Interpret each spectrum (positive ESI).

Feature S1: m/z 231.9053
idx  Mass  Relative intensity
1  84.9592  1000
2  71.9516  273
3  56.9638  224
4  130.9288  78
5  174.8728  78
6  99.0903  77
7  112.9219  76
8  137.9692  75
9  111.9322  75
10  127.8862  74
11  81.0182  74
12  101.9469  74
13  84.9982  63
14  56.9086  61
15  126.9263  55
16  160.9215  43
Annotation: Reads as inorganic or metal-containing ion. RT = 119 s

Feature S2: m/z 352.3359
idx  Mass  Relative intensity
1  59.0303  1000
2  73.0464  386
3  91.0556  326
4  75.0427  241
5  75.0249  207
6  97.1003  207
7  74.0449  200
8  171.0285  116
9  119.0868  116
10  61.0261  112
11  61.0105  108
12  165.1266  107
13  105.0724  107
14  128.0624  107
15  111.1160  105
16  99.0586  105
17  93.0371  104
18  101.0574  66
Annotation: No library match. No formula scored well. Small ions: 111.1160 C8H15+, 97.1003 C7H13+, 75.0427 C3H7O2+. RT = 5 s

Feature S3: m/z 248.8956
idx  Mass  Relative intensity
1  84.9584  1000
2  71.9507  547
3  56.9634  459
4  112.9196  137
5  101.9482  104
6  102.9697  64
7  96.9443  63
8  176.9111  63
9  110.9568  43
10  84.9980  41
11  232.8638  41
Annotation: Reads as inorganic or metal-containing ion. RT = 109 s

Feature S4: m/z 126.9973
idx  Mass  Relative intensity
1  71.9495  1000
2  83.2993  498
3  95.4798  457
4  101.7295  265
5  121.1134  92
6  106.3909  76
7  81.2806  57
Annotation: Reads as inorganic or metal-containing ion. A better scan would help confirm this. RT = 102 s

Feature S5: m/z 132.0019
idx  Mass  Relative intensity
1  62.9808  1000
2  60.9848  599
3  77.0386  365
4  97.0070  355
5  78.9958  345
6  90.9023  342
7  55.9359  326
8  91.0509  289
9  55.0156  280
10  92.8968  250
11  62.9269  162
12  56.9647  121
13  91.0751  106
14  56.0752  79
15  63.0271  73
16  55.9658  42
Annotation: Reads as inorganic or metal-containing ion. A better scan would help confirm this. RT = 77 s

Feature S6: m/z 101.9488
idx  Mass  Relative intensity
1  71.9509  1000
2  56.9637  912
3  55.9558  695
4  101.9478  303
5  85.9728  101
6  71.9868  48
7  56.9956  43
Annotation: Reads as inorganic or metal-containing ion. RT = 96 s

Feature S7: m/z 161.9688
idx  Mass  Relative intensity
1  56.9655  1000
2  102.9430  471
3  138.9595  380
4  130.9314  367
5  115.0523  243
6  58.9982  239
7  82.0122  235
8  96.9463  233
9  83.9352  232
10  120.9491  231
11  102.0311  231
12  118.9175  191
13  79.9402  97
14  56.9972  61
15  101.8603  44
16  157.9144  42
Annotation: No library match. No formula scored well. Mass differences fit SO3 to 82.0122. Small ions: 56.9972 C2HO2+. RT = 87 s

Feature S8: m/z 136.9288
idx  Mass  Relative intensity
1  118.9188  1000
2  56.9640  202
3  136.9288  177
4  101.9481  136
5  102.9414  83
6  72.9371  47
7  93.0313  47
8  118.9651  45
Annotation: Reads as inorganic or metal-containing ion. RT = 122 s

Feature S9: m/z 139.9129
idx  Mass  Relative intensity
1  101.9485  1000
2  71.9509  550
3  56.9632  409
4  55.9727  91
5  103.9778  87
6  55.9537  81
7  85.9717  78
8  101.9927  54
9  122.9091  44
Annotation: Reads as inorganic or metal-containing ion. RT = 96 s

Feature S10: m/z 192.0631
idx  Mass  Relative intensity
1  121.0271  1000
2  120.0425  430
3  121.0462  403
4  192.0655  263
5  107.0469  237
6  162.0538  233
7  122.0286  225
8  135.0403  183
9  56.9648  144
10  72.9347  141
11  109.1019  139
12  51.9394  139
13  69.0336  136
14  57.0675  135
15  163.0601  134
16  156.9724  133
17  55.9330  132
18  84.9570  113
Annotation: Tentative composition C10H10NO3+. A better scan would help confirm this. Much of the strong signal is not assigned to this ion. RT = 35 s

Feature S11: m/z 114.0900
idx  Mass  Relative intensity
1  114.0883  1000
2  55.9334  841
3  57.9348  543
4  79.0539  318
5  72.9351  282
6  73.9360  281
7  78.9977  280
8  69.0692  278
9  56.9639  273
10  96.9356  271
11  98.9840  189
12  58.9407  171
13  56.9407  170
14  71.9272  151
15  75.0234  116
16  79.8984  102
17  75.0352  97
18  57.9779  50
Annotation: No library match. No formula scored well. Mass differences fit H2O + NH3 to 79.0539, CH3NO to 69.0692. Small ions: 69.0692 C5H9+. RT = 20 s

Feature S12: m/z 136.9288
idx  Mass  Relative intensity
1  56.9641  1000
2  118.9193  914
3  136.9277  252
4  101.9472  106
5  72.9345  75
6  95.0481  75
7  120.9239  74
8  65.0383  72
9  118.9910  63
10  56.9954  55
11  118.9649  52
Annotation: Reads as inorganic or metal-containing ion. RT = 142 s

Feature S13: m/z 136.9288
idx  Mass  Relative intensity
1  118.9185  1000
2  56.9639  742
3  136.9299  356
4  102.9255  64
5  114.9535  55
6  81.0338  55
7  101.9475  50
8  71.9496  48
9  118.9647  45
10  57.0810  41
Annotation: Reads as inorganic or metal-containing ion. RT = 89 s

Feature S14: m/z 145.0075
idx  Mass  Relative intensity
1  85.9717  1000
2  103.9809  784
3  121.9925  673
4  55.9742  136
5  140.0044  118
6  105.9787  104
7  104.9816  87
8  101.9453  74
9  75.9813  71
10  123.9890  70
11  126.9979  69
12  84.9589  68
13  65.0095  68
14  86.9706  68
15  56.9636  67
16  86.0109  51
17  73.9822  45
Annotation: Reads as inorganic or metal-containing ion. RT = 109 s

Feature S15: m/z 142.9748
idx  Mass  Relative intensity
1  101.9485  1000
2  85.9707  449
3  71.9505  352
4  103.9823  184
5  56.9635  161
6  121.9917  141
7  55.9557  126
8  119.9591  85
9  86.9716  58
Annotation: Reads as inorganic or metal-containing ion. RT = 108 s

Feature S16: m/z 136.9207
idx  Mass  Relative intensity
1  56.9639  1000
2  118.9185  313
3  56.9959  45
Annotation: Reads as inorganic or metal-containing ion. A better scan would help confirm this. RT = 86 s

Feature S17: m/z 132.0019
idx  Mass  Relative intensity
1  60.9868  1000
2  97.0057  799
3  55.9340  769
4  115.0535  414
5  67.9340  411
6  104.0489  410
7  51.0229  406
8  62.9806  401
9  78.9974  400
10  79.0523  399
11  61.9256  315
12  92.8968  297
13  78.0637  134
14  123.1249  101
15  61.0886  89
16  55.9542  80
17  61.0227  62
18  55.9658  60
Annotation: Reads as inorganic or metal-containing ion. A better scan would help confirm this. RT = 23 s

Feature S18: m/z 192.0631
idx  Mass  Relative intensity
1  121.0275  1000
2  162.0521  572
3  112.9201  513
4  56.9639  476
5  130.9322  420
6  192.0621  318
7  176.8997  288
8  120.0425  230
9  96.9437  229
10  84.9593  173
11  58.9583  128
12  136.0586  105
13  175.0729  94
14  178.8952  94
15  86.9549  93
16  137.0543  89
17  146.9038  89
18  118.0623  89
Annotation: Tentative composition C10H10NO3+. A better scan would help confirm this. Much of the strong signal is not assigned to this ion. RT = 83 s

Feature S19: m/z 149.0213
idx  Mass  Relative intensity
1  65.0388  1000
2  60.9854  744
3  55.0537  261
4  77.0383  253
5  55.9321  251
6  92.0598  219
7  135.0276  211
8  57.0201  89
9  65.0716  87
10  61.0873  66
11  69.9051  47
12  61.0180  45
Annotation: Tentative composition C8H5O3+. A better scan would help confirm this. Much of the strong signal is not assigned to this ion. RT = 64 s

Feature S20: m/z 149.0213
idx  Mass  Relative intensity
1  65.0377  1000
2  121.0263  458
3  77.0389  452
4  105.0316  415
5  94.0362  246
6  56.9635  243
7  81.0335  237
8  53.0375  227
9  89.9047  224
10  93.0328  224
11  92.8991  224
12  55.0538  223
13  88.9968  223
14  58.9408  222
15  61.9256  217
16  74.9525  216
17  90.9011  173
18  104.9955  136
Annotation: Tentative composition C8H5O3+. RT = 15 s

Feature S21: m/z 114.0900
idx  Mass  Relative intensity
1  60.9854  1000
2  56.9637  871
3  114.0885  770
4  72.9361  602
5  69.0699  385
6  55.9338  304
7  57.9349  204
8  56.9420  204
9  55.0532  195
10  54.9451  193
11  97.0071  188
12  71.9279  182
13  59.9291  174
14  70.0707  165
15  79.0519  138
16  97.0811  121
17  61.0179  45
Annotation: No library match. No formula scored well. Mass differences fit CH3NO to 69.0699. Small ions: 69.0699 C5H9+, 55.0532 C4H7+. RT = 61 s

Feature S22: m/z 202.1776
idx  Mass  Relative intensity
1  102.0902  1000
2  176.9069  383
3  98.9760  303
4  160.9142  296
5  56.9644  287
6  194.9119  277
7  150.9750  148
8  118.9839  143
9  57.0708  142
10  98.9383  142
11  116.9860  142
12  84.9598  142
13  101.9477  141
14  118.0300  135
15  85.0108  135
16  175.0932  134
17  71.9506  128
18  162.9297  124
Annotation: The ion is C11H24NO2+. A better scan would help confirm this. Much of the strong signal is not assigned to this ion. RT = 134 s

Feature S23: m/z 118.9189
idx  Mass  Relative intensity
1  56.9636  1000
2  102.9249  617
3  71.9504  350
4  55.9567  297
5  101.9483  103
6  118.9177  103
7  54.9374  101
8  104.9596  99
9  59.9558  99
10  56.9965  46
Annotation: Reads as inorganic or metal-containing ion. RT = 90 s

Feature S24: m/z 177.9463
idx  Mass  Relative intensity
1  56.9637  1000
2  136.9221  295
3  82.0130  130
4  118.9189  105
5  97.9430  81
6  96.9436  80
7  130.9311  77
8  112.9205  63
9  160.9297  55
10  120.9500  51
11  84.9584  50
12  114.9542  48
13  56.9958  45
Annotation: Reads as inorganic or metal-containing ion. RT = 87 s

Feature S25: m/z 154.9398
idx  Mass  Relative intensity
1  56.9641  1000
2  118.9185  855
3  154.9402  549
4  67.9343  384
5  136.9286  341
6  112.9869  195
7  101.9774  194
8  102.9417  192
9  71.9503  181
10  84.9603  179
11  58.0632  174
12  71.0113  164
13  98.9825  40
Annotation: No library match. No formula scored well. Mass differences fit H2O to 136.9286, 2 H2O to 118.9185, H3PO4 to 56.9641. RT = 144 s

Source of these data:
MS platform: 6520 Quadrupole Time-of-Flight LC/MS
Sample: run type: blank
Data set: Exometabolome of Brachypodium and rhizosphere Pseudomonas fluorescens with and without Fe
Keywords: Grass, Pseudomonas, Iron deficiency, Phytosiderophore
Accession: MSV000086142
